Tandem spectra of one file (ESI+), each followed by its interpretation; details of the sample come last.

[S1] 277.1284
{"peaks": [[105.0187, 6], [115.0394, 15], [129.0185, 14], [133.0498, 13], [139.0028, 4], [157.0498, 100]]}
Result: Fragments with one fitting formula: 157.0498 C7H9O4+, 133.0498 C5H9O4+, 129.0185 C5H5O4+, 115.0394 C5H7O3+, 105.0187 C3H5O4+. Observed at 3645 s.

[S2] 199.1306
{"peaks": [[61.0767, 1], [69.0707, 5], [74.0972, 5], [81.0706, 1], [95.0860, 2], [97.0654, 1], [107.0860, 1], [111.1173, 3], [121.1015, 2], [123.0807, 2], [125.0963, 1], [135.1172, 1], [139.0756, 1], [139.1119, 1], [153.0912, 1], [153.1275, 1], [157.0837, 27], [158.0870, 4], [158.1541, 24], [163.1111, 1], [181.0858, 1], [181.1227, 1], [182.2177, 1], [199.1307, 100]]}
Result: Fragments with one fitting formula: 139.0756 C8H11O2+, 123.0807 C8H11O+. Observed at 3655 s.

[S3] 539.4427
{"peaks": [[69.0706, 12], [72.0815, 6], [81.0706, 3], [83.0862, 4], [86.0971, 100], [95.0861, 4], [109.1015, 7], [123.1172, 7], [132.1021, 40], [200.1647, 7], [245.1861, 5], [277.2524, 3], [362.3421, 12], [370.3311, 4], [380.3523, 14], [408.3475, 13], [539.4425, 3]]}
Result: Fragments with one fitting formula: 132.1021 C6H14NO2+, 123.1172 C9H15+, 109.1015 C8H13+, 86.0971 C5H12N+. Observed at 3657 s.

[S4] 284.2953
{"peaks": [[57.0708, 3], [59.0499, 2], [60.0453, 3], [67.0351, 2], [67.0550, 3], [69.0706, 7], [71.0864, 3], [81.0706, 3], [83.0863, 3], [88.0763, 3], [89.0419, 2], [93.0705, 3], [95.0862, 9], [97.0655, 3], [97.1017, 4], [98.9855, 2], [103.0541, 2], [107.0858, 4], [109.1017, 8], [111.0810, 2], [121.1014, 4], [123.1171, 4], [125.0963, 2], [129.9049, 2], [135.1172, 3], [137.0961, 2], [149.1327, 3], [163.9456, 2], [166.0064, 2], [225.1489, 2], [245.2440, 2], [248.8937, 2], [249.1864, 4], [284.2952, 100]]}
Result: Fragments with one fitting formula: 97.1017 C7H13+, 88.0763 C4H10NO+. Observed at 3660 s.

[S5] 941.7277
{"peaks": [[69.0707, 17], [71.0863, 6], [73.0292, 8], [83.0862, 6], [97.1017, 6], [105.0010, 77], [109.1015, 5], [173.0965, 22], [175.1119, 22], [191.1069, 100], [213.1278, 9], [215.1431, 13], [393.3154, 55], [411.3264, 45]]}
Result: Fragments with one fitting formula: 109.1015 C8H13+, 97.1017 C7H13+, 83.0862 C6H11+. Observed at 3660 s.

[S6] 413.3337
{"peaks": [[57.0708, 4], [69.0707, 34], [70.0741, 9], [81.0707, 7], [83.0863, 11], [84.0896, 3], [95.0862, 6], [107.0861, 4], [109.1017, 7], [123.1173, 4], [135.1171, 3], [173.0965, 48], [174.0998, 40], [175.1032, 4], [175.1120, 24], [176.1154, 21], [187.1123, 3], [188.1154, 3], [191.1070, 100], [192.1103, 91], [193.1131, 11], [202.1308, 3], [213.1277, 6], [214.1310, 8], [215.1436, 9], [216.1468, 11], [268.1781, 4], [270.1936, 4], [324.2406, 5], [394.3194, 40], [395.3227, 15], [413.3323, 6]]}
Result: Fragments with one fitting formula: 109.1017 C8H13+, 95.0862 C7H11+. Observed at 3672 s.

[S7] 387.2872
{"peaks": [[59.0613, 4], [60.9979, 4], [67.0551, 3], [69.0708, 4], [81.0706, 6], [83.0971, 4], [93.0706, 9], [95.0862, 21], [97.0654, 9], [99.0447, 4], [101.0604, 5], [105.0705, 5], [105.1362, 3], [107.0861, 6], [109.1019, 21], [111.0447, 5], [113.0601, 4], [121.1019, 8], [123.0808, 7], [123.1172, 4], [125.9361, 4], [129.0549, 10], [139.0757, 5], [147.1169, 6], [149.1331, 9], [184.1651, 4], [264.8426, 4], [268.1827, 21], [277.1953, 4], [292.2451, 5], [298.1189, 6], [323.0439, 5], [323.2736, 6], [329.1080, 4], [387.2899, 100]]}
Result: Fragments with one fitting formula: 149.1331 C11H17+, 147.1169 C11H15+, 139.0757 C8H11O2+, 129.0549 C6H9O3+, 123.1172 C9H15+, 123.0808 C8H11O+, 121.1019 C9H13+, 113.0601 C6H9O2+, 111.0447 C6H7O2+, 109.1019 C8H13+, 107.0861 C8H11+, 105.0705 C8H9+, 101.0604 C5H9O2+, 99.0447 C5H7O2+, 97.0654 C6H9O+. Observed at 3690 s.

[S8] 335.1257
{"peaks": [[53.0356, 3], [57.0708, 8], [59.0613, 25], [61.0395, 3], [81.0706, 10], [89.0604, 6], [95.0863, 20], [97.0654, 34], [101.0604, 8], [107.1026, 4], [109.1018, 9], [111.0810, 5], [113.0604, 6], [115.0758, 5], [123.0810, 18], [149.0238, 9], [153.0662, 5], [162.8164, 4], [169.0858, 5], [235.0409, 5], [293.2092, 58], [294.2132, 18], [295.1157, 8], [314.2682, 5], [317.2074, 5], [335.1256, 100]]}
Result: Fragments with one fitting formula: 153.0662 C7H9N2O2+, 123.0810 C8H11O+, 115.0758 C6H11O2+, 113.0604 C6H9O2+, 111.0810 C7H11O+, 109.1018 C8H13+, 101.0604 C5H9O2+, 97.0654 C6H9O+. Observed at 3691 s.

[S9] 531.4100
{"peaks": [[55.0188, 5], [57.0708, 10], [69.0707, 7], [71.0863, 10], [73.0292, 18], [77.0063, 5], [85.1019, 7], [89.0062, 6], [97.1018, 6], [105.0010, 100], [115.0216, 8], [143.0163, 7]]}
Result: Fragments with one fitting formula: 97.1018 C7H13+. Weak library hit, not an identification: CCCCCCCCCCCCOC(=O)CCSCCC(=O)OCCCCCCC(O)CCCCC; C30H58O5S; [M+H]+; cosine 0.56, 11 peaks. Observed at 3693 s.

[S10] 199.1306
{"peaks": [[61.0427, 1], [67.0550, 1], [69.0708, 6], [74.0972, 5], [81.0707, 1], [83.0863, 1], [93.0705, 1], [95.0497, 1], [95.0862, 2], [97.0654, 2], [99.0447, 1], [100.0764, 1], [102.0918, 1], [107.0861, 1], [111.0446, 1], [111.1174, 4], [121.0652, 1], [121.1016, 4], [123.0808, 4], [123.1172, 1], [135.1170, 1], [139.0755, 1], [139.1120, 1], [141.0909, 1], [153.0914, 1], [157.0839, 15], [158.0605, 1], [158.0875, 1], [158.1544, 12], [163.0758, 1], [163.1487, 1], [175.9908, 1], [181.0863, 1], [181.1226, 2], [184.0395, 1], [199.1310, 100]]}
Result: Fragments with one fitting formula: 123.0808 C8H11O+. Observed at 3698 s.

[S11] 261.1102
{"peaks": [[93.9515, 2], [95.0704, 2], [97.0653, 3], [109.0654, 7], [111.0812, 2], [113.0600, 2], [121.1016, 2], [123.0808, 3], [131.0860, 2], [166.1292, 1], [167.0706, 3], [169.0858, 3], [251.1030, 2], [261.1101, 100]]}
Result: Fragments with one fitting formula: 167.0706 C9H11O3+, 131.0860 C10H11+, 123.0808 C8H11O+, 121.1016 C9H13+, 113.0600 C6H9O2+, 109.0654 C7H9O+, 97.0653 C6H9O+. Observed at 3700 s.

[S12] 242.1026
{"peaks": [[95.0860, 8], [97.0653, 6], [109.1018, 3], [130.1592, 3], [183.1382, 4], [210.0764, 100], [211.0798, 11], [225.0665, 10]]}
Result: Fragments with one fitting formula: 97.0653 C6H9O+, 95.0860 C7H11+. Observed at 3704 s.

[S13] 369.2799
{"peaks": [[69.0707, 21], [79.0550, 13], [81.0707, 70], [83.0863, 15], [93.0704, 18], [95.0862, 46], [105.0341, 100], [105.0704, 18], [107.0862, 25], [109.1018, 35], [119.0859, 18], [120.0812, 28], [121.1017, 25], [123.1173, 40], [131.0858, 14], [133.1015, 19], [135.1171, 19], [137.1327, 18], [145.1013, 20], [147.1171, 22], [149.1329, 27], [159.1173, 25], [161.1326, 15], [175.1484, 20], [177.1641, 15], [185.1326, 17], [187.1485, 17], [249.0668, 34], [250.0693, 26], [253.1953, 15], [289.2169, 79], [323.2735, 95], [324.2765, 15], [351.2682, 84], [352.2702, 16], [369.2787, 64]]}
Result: Fragments with one fitting formula: 161.1326 C12H17+, 159.1173 C12H15+, 149.1329 C11H17+, 147.1171 C11H15+, 145.1013 C11H13+, 137.1327 C10H17+, 135.1171 C10H15+, 133.1015 C10H13+, 131.0858 C10H11+, 123.1173 C9H15+, 121.1017 C9H13+, 120.0812 C8H10N+, 119.0859 C9H11+, 109.1018 C8H13+, 105.0704 C8H9+, 95.0862 C7H11+, 93.0704 C7H9+. Observed at 3705 s.

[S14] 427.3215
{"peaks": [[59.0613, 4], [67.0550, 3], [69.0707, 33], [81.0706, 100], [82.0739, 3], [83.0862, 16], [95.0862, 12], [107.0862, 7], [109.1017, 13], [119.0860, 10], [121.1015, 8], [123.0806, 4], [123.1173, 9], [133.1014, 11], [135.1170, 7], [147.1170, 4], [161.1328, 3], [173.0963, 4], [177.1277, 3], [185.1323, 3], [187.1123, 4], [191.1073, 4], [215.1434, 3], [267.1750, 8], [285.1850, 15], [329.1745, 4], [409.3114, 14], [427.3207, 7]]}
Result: Fragments with one fitting formula: 135.1170 C10H15+, 133.1014 C10H13+, 123.1173 C9H15+, 121.1015 C9H13+, 119.0860 C9H11+, 109.1017 C8H13+, 107.0862 C8H11+, 95.0862 C7H11+, 83.0862 C6H11+. Observed at 3710 s.

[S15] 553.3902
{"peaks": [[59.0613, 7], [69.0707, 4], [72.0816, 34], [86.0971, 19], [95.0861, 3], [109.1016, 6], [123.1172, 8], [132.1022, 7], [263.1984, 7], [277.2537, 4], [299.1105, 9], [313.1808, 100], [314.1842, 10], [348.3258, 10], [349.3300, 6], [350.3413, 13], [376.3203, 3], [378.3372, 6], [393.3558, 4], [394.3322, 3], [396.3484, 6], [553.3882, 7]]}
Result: Fragments with one fitting formula: 132.1022 C6H14NO2+, 123.1172 C9H15+, 109.1016 C8H13+, 86.0971 C5H12N+. Observed at 3737 s.

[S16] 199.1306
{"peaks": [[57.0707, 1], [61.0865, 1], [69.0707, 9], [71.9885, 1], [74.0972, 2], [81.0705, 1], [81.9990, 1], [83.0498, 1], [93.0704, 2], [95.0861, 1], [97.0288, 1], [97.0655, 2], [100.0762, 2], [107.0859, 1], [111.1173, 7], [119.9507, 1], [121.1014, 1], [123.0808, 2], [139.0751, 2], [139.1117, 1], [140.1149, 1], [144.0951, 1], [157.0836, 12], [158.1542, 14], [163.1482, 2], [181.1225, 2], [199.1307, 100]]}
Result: Fragments with one fitting formula: 123.0808 C8H11O+. Observed at 3744 s.

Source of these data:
Source: Aspergillus terreus
Acquired on: Q Exactive
Title: FAC-MS A terreus
MassIVE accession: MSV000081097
